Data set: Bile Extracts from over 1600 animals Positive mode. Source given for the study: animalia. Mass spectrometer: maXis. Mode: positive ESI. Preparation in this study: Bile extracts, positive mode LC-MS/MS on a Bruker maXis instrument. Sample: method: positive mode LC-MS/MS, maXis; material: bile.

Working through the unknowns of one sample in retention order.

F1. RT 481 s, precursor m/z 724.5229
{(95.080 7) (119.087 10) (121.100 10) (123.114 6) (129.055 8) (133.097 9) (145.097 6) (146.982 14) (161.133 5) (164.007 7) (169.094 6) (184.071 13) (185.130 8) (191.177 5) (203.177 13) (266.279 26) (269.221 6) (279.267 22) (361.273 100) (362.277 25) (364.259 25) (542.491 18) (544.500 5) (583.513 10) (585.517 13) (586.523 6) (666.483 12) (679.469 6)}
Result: The ion is C41H75NO7P+. Likely class: Glycerophospholipids. This scan alone may not settle the call. Confidence 0.97.
Peaks: 679.469 = C39H68O7P+ (loss of C2H7N); 666.483 = C38H69NO6P+ (loss of C3H6O); 542.491 = C36H64NO2+; 364.259 = C18H39NO4P+; 361.273 = C23H37O3+; 279.267 = C19H35O+; 161.133 = C12H17+; 121.100 = C9H13+

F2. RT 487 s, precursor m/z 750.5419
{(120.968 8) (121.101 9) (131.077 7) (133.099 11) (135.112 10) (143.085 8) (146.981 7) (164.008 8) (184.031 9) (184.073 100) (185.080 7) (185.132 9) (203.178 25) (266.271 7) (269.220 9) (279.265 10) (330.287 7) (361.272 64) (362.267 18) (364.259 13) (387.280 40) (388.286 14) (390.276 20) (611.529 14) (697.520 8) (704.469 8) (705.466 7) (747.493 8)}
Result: Best ion formula, uncertain: C43H77NO7P+. Likely class: Glycerophospholipids. Confidence 0.87.
Peaks: 364.259 = C18H39NO4P+; 362.267 = C22H36NO3+; 361.272 = C23H37O3+; 279.265 = C19H35O+; 203.178 = C15H23+; 185.132 = C14H17+; 184.073 = C5H15NO4P+; 143.085 = C11H11+; 121.101 = C9H13+; 120.968 = C2H2O4P+

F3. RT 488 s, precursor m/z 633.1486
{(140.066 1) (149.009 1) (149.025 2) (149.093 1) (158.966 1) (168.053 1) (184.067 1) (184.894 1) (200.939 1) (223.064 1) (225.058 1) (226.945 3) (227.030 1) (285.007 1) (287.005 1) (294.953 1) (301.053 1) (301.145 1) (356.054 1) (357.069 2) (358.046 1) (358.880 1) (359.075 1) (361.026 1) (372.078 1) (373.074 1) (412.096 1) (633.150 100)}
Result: Reads as siloxane background ion. This scan alone may not settle the call. Confidence 0.93.

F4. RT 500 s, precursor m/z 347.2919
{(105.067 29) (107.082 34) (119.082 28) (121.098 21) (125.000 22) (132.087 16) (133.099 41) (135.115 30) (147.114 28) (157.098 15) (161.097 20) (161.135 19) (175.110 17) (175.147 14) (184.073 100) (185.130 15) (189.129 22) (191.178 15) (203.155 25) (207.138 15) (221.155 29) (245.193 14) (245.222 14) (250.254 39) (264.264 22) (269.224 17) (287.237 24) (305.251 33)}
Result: Unknown.

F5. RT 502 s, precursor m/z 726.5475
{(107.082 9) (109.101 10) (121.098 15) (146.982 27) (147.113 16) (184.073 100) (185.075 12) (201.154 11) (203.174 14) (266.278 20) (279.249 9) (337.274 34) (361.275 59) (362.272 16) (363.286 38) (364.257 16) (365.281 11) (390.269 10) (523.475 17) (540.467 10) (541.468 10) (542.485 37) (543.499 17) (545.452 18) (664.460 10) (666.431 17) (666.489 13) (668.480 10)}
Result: By mass alone: 109.101 C8H13+.

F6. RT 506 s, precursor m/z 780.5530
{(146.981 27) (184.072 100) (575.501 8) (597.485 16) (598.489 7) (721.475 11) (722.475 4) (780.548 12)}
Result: Best ion formula, uncertain: C42H80NNaO8P+. Likely class: Glycerophospholipids. Confidence 0.62.
Peaks: 780.548 = precursor; 721.475 = C39H71NaO8P+ (loss of C3H9N); 146.981 = C2H5NaO4P+

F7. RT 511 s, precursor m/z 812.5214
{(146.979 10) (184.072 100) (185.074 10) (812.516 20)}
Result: Best ion formula, uncertain: C45H76NNaO8P+. This ion alone may not settle the call. Confidence 0.55.

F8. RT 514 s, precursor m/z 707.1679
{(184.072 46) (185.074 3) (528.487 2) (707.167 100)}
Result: Reads as siloxane background ion. This scan alone may not settle the call. Confidence 0.93.

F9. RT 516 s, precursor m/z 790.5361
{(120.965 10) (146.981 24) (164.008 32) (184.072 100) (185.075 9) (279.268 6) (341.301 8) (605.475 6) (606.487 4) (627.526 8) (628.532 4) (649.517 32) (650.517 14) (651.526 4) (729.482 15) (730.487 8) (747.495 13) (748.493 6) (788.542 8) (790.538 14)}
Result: Best ion formula, uncertain: C43H78NNaO8P+. Likely class: Glycerophospholipids. This scan alone may not settle the call. Confidence 0.87.
Peaks: 790.538 = precursor; 747.495 = C41H73NaO8P+ (loss of C2H5N); 729.482 = C41H71NaO7P+ (loss of C2H7NO); 650.517 = C37H74NNaO4P+; 341.301 = C21H41O3+; 279.268 = C19H35O+; 164.008 = C2H8NNaO4P+; 146.981 = C2H5NaO4P+

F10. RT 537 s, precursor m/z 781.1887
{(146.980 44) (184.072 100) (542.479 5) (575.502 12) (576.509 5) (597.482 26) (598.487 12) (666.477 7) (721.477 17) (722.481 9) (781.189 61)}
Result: Reads as siloxane background ion. This scan alone may not settle the call. Confidence 0.93.

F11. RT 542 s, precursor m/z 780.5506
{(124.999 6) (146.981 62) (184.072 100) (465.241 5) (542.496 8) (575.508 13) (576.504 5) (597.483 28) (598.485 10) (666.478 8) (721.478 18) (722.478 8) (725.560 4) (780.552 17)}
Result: Best ion formula, uncertain: C42H80NNaO8P+. Likely class: Glycerophospholipids. Confidence 0.62.
Peaks: 780.552 = precursor; 721.478 = C39H71NaO8P+ (loss of C3H9N); 146.981 = C2H5NaO4P+

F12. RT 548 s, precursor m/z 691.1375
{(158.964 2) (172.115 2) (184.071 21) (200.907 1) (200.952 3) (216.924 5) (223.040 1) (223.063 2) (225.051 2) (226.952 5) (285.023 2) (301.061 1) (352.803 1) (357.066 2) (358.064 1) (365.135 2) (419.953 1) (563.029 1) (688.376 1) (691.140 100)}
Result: Reads as inorganic or metal-containing ion. Confidence 0.80.

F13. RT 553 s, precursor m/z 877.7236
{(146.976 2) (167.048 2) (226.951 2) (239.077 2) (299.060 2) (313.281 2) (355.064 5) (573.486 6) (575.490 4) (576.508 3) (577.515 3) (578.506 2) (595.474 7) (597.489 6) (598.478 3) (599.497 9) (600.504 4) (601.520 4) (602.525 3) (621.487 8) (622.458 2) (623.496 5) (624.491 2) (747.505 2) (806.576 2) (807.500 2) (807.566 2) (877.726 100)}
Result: Best ion formula, uncertain: C57H97O6+.

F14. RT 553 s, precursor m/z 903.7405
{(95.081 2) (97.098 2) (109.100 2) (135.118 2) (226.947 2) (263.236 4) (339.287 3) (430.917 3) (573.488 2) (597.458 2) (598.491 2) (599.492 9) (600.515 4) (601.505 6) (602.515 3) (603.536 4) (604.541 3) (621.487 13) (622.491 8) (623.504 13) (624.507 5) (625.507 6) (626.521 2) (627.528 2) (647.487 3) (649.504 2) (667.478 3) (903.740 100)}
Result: Best ion formula, uncertain: C57H100NaO6+. This ion alone may not settle the call.

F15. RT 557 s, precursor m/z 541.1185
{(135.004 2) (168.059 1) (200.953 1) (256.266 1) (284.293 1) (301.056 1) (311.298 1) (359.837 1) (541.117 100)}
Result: Reads as siloxane background ion. This scan alone may not settle the call. Confidence 0.91.

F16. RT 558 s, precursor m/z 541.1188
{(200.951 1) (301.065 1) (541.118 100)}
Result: Reads as siloxane background ion. This scan alone may not settle the call. Confidence 0.91.

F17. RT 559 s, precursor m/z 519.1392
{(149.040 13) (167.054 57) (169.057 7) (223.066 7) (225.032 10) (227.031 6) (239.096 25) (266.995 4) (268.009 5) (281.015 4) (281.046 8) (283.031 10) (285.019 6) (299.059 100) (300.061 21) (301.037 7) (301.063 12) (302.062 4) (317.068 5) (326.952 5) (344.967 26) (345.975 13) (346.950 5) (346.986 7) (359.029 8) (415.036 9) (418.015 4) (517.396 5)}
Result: Reads as siloxane background ion. Confidence 0.95.

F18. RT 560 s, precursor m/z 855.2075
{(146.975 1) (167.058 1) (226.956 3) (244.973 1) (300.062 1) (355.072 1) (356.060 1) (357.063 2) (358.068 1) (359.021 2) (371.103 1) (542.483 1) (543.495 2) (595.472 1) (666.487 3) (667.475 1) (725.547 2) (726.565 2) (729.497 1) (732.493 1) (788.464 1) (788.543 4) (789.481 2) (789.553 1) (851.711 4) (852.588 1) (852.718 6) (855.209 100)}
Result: Best ion formula, uncertain: C42H40NaO18+. This scan alone may not settle the call.

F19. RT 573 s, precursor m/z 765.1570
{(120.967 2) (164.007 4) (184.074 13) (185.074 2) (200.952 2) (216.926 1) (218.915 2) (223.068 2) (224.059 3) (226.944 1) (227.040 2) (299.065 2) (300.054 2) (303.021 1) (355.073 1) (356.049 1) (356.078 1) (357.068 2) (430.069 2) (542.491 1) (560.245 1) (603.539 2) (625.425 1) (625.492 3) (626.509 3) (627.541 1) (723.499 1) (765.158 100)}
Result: Reads as siloxane background ion. This scan alone may not settle the call. Confidence 0.93.
